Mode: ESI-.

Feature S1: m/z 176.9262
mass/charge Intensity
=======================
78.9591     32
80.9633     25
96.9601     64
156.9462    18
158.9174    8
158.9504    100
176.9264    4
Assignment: Reads as inorganic or metal-containing ion. The spectrum may be mixed. It comes off at 670 s. CE 40.

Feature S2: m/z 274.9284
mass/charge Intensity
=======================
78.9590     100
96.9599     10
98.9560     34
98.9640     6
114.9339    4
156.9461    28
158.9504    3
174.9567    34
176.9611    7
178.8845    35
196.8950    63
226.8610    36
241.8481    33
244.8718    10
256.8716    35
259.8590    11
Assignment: Reads as inorganic or metal-containing ion. The spectrum may be mixed. It comes off at 670 s. CE 40.

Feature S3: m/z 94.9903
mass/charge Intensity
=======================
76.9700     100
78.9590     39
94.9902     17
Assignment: Ion formula probably CH4O3P-. Much of the strong signal is not assigned to this ion. The spectrum may be mixed. It comes off at 671 s. CE 40.

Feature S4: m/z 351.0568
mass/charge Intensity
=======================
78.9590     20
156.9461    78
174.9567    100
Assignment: Reads as inorganic or metal-containing ion. The spectrum may be mixed. It comes off at 671 s. CE 40.

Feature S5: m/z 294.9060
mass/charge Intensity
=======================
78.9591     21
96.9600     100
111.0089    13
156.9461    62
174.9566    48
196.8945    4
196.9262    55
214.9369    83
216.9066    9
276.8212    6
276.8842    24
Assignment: Reads as inorganic or metal-containing ion. The spectrum may be mixed. It comes off at 671 s. CE 40.

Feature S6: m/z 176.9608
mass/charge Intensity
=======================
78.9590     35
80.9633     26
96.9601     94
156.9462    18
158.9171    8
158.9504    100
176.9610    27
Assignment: Reads as inorganic or metal-containing ion. It comes off at 671 s. CE 40.

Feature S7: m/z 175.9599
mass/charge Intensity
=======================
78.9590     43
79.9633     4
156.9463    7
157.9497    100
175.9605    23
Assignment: Reads as inorganic or metal-containing ion. It comes off at 671 s. CE 40.

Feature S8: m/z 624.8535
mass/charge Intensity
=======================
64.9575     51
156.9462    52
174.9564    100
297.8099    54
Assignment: Reads as inorganic or metal-containing ion. It comes off at 672 s. CE 40.

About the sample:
Acquired on: Thermo Q Exactive HF-X Orbitrap
Study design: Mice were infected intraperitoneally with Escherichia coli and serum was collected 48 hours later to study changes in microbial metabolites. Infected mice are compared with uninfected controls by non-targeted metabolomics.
Method: negative ion data-dependent MS/MS
Run type: pooled QC
Sample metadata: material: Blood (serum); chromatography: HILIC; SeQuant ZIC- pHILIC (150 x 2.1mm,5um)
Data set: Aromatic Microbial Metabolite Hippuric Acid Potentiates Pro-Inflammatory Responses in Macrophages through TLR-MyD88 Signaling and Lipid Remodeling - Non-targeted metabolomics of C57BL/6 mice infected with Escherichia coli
